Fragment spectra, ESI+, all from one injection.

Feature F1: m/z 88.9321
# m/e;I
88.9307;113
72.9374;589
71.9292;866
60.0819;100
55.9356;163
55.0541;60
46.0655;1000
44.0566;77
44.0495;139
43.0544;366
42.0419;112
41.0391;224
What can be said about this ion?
Likely iron adduct ion: FeHO2+.

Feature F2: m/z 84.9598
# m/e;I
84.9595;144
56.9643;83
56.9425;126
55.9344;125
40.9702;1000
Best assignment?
Likely inorganic or metal-containing ion.

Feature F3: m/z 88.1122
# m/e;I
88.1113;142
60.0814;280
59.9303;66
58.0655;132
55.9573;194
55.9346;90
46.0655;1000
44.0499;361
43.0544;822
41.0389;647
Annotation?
C5H14N+; most likely C5H13N as [M+H]+. No structure assigned. Class: Organonitrogen compounds.
Peak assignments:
  88.1113 = C5H14N+ precursor
  60.0814 = C3H10N+ (C2H4 lost)
  58.0655 = C3H8N+ (C2H6 lost)
  46.0655 = C2H8N+ (C3H6 lost)
  44.0499 = C2H6N+ (C3H8 lost)
  43.0544 = C3H7+ (C2H7N lost)
  41.0389 = C3H5+ (C2H9N lost)
Chance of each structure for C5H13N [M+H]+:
  16% N-ethylpropan-1-amine, CCCNCC
  8% N,N-dimethylpropan-1-amine, CCCN(C)C
  4% N-ethylpropan-2-amine, CCNC(C)C
  3% methanidyl-methyl-propan-2-ylazanium, [CH2-][NH+](C)C(C)C
  69% other

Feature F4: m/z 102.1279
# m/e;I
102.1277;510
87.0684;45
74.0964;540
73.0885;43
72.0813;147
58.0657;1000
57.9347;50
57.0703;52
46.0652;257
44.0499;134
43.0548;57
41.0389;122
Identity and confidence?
Likely Triethylamine, CCN(CC)CC (C6H15N, [M+H]+). Class: Organonitrogen compounds.
Peak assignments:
  102.1277 = C6H16N+ precursor
  74.0964 = C4H12N+ (C2H4 lost)
  72.0813 = C4H10N+ (C2H6 lost)
  58.0657 = C3H8N+ (C3H8 lost)
  57.0703 = C4H9+ (C2H7N lost)
  46.0652 = C2H8N+ (C4H8 lost)
  44.0499 = C2H6N+ (C4H10 lost)
  43.0548 = C3H7+ (C3H9N lost)
  41.0389 = C3H5+ (C3H11N lost)
Chance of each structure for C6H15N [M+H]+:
  80% Triethylamine, CCN(CC)CC
  20% other

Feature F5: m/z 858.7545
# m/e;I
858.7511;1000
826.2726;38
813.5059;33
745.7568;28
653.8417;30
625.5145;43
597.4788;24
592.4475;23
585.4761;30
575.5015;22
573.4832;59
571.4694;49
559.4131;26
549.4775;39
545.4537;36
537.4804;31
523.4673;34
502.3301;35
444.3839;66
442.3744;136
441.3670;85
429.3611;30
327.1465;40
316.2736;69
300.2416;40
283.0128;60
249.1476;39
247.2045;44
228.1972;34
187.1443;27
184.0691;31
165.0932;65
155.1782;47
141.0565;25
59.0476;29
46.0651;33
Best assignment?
Ion formula probably C54H100NO6+.

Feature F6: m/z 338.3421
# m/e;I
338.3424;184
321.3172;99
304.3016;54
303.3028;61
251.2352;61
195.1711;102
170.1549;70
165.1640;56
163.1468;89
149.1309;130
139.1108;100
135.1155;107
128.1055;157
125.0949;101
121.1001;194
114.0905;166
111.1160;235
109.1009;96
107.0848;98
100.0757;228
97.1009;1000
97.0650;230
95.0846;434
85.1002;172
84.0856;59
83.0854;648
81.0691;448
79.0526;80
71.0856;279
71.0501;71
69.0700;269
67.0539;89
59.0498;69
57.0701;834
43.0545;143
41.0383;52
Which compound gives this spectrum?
A weak lead: FA 22:1 amide, C22H43NO, [M+H]+.
Peak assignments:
  338.3424 = C22H44NO+ precursor
  165.1640 = C12H21+
  139.1108 = C9H15O+
  121.1001 = C9H13+
  114.0905 = C6H12NO+
  111.1160 = C8H15+
  109.1009 = C8H13+
  107.0848 = C8H11+
  100.0757 = C5H10NO+
  97.1009 = C7H13+
  97.0650 = C6H9O+
  95.0846 = C7H11+
  85.1002 = C6H13+
  83.0854 = C6H11+
  81.0691 = C6H9+
  71.0856 = C5H11+
  69.0700 = C5H9+
  67.0539 = C5H7+
  59.0498 = C3H7O+
  57.0701 = C4H9+
  43.0545 = C3H7+
  41.0383 = C3H5+

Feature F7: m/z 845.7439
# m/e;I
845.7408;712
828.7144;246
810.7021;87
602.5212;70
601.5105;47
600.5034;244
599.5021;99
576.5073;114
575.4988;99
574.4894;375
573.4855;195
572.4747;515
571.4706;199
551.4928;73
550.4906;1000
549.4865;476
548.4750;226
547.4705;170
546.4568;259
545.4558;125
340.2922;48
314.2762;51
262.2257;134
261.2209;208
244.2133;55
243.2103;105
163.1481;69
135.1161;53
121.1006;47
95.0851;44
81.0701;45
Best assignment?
Ion formula C53H98NO6+; adduct and structure open. What was isolated is the M+1 isotope of that ion.

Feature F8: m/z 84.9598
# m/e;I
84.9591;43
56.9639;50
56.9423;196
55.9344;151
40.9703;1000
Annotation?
Likely inorganic or metal-containing ion.

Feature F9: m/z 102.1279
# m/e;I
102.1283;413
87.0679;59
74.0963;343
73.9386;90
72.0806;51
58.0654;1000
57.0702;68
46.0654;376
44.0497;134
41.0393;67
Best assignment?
Likely Triethylamine, CCN(CC)CC (C6H15N, [M+H]+). Class: Organonitrogen compounds.
Peak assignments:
  102.1283 = C6H16N+ precursor
  74.0963 = C4H12N+ (C2H4 lost)
  72.0806 = C4H10N+ (C2H6 lost)
  58.0654 = C3H8N+ (C3H8 lost)
  57.0702 = C4H9+ (C2H7N lost)
  46.0654 = C2H8N+ (C4H8 lost)
  44.0497 = C2H6N+ (C4H10 lost)
  41.0393 = C3H5+ (C3H11N lost)
Chance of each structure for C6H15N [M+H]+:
  80% Triethylamine, CCN(CC)CC
  20% other

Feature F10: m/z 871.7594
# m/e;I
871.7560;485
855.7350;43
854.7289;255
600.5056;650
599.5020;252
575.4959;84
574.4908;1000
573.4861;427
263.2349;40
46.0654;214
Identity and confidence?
Ion formula C55H100NO6+; adduct and structure open. What was isolated is the M+1 isotope of that ion.

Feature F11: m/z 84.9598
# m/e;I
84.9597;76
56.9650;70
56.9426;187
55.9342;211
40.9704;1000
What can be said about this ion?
Likely inorganic or metal-containing ion.

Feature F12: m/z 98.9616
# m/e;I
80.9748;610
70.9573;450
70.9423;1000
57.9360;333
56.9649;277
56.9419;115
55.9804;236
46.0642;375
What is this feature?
Likely inorganic or metal-containing ion.

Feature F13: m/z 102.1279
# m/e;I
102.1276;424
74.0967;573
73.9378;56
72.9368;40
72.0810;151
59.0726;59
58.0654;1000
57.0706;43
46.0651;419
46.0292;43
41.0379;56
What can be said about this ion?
Likely Triethylamine, CCN(CC)CC (C6H15N, [M+H]+). Class: Organonitrogen compounds.
Peak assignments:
  102.1276 = C6H16N+ precursor
  74.0967 = C4H12N+ (C2H4 lost)
  72.0810 = C4H10N+ (C2H6 lost)
  58.0654 = C3H8N+ (C3H8 lost)
  57.0706 = C4H9+ (C2H7N lost)
  46.0651 = C2H8N+ (C4H8 lost)
  41.0379 = C3H5+ (C3H11N lost)
Chance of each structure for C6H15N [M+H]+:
  80% Triethylamine, CCN(CC)CC
  20% other

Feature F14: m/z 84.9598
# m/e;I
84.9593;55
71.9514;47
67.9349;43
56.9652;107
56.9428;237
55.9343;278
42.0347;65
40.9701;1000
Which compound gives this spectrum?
Likely inorganic or metal-containing ion.

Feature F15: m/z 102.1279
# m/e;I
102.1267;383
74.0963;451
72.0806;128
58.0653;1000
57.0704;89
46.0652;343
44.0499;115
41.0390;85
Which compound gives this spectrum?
Likely Triethylamine, CCN(CC)CC (C6H15N, [M+H]+). Class: Organonitrogen compounds.
Peak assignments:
  102.1267 = C6H16N+ precursor
  74.0963 = C4H12N+ (C2H4 lost)
  72.0806 = C4H10N+ (C2H6 lost)
  58.0653 = C3H8N+ (C3H8 lost)
  57.0704 = C4H9+ (C2H7N lost)
  46.0652 = C2H8N+ (C4H8 lost)
  44.0499 = C2H6N+ (C4H10 lost)
  41.0390 = C3H5+ (C3H11N lost)
Chance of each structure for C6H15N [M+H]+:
  80% Triethylamine, CCN(CC)CC
  20% other

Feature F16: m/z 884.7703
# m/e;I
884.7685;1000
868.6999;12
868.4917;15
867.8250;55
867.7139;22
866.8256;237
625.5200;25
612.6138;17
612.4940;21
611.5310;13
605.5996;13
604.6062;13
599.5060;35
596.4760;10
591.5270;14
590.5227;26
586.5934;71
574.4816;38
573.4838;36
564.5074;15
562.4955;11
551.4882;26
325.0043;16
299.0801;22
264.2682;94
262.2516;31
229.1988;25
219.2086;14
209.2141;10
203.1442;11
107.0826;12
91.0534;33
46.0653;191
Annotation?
Ion formula probably C56H102NO6+. Class: Glycerolipids.
Peak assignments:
  884.7685 = C56H102NO6+ precursor
  625.5200 = C41H69O4+
  605.5996 = C44H77+
  586.5934 = C40H76NO+
  574.4816 = C36H64NO4+
  264.2682 = C18H34N+
  262.2516 = C18H32N+
  91.0534 = C7H7+

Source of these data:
Species: Homo sapiens
Acquired on: 6545 Q-TOF LC/MS
Study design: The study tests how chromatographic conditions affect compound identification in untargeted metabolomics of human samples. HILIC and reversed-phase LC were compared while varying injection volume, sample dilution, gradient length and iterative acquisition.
Dose: 40 uL injection
Data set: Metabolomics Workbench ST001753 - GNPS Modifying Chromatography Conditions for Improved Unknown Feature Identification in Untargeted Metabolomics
